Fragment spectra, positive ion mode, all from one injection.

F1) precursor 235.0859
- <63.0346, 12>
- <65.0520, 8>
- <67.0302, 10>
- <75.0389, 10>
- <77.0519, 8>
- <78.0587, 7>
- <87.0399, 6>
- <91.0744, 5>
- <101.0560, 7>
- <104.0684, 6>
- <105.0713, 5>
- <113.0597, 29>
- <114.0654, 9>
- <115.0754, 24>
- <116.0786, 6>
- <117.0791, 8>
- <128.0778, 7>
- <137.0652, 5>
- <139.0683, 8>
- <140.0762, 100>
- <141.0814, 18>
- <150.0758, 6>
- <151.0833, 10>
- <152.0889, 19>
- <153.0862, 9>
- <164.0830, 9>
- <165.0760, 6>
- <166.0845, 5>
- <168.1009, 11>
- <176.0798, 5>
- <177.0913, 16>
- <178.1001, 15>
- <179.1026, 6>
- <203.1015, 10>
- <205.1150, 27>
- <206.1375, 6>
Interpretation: The ion is C15H11N2O+. A better scan would help confirm this. Some main peaks are unassigned, so the spectrum may be mixed. RT 1.6 min.

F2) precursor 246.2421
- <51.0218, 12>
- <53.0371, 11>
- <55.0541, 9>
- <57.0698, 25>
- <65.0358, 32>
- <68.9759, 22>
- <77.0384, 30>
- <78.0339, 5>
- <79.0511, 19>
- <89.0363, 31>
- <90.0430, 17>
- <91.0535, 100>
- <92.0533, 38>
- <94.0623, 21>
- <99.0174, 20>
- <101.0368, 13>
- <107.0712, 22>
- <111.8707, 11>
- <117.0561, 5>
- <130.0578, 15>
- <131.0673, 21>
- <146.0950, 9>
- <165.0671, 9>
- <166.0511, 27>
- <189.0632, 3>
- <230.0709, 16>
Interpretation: Tentative composition C14H32NO2+. A better scan would help confirm this. Some main peaks are unassigned, so the spectrum may be mixed. RT 1.7 min.

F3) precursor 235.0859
- <51.0219, 16> [C4H3+]
- <65.0396, 9> [C5H5+]
- <67.0153, 13>
- <77.0381, 12> [C6H5+]
- <79.0512, 16>
- <87.0220, 33>
- <88.0170, 15>
- <89.0380, 24> [C7H5+]
- <91.0552, 17> [C7H7+]
- <101.0359, 10>
- <108.0650, 19>
- <113.0383, 42> [C9H5+]
- <114.0404, 8>
- <115.0324, 14>
- <115.0520, 39>
- <117.0574, 15>
- <128.0472, 11>
- <131.0661, 8>
- <134.0791, 10>
- <137.0327, 7>
- <138.0347, 11>
- <139.0583, 14>
- <140.0489, 100> [C10H6N+]
- <141.0528, 14>
- <144.0501, 9>
- <152.0568, 49>
- <154.0694, 7>
- <157.0729, 11>
- <165.0455, 14>
- <165.0672, 20>
- <166.0554, 15>
- <167.0557, 10>
- <168.0643, 7>
- <177.0581, 9>
- <203.0636, 9>
- <205.0742, 45> [C14H9N2+]
Interpretation: C15H11N2O+; most likely C15H10N2O as [M+H]+. No structure assigned. A better scan would help confirm this. (p = 0.87). RT 1.7 min.
Chance of each structure for C15H10N2O [M+H]+: Cc1cc(=O)c2nccc3c4ccccc4n1c23: 14%; something else: 86%

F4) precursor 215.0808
- <51.0228, 100> [C4H3+]
- <52.0172, 8> [C3H2N+]
- <53.0384, 33> [C4H5+]
- <63.0216, 25> [C5H3+]
- <65.0373, 24> [C5H5+]
- <74.0181, 7>
- <75.0091, 5>
- <76.0334, 7>
- <77.0382, 83> [C6H5+]
- <78.0333, 24> [C5H4N+]
- <87.0239, 6>
- <89.0389, 14> [C7H5+]
- <103.0534, 2>
- <104.0487, 13> [C7H6N+]
- <105.0444, 10> [C6H5N2+]
- <116.0483, 6> [C8H6N+]
- <143.0715, 4>
- <144.0761, 2>
- <163.0521, 9>
- <165.0662, 4>
- <188.0634, 3>
Interpretation: Tentative composition C12H11N2O2+. (p = 0.51). RT 1.7 min.

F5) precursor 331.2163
- <77.0387, 13> [C6H5+]
- <81.0684, 8> [C6H9+]
- <91.0545, 12> [C7H7+]
- <92.0569, 7>
- <102.0424, 7>
- <115.0537, 17> [C9H7+]
- <117.0545, 8>
- <118.0640, 20> [C8H8N+]
- <120.0820, 8> [C8H10N+]
- <130.0623, 9>
- <131.0586, 9> [C8H7N2+]
- <132.0689, 12>
- <143.0715, 33>
- <144.0811, 22> [C10H10N+]
- <147.0891, 12>
- <156.0795, 17> [C11H10N+]
- <157.0881, 38>
- <158.0965, 81> [C11H12N+]
- <169.0860, 7>
- <170.0930, 13>
- <171.1038, 40>
- <172.1099, 8>
- <182.0950, 9> [C13H12N+]
- <184.1100, 21> [C13H14N+]
- <185.1139, 8>
- <216.0782, 8> [C16H10N+]
- <242.0891, 9>
- <258.1234, 21>
- <259.1245, 11> [C18H15N2+]
- <273.1384, 9> [C19H17N2+]
- <284.1331, 13>
- <285.1363, 53>
- <286.1429, 17>
- <298.1420, 10>
- <299.1537, 100>
- <300.1566, 21>
Interpretation: Tentative composition C23H27N2+. (p = 0.88). RT 1.7 min.

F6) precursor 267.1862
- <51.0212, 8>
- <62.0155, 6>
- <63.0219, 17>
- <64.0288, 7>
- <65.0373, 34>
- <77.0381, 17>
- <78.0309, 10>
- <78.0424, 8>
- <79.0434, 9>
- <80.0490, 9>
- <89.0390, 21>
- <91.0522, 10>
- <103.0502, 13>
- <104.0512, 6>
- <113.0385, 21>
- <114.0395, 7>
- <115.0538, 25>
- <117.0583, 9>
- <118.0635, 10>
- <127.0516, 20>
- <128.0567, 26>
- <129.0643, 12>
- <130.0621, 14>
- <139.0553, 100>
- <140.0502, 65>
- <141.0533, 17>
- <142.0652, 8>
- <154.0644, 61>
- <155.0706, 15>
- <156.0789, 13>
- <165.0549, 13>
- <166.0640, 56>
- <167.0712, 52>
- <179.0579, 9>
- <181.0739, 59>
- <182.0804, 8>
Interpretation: Reads as calcium adduct ion (CaC14H29NO+). (p = 0.55). RT 1.7 min.

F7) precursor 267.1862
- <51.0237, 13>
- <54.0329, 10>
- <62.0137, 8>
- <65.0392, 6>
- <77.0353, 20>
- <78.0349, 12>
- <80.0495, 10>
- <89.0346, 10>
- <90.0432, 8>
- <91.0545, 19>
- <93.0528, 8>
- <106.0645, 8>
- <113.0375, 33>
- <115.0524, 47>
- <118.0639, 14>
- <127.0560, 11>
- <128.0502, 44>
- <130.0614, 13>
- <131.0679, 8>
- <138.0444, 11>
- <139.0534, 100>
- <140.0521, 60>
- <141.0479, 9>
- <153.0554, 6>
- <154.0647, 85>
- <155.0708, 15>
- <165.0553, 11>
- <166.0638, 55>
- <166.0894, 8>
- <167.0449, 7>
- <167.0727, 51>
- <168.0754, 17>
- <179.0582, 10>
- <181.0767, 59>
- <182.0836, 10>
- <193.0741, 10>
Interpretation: Reads as calcium adduct ion (CaC14H29NO+). (p = 0.55). RT 1.7 min.

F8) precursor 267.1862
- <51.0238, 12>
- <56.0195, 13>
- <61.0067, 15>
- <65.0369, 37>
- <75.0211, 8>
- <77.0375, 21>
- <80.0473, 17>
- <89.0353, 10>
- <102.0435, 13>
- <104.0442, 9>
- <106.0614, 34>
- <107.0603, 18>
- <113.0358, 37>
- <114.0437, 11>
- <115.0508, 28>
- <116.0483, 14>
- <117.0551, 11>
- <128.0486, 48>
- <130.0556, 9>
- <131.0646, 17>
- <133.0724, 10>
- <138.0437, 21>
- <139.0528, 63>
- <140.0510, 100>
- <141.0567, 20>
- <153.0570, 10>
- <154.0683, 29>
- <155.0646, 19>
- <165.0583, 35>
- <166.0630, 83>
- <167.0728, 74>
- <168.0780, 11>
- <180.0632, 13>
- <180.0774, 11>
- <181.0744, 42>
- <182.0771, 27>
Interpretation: Reads as calcium adduct ion (CaC14H29NO+). (p = 0.55). RT 1.7 min.

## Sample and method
Sample origin: Antarctic bacteria
Mass spectrometer: Agilent QTOF
Medium: M2
Data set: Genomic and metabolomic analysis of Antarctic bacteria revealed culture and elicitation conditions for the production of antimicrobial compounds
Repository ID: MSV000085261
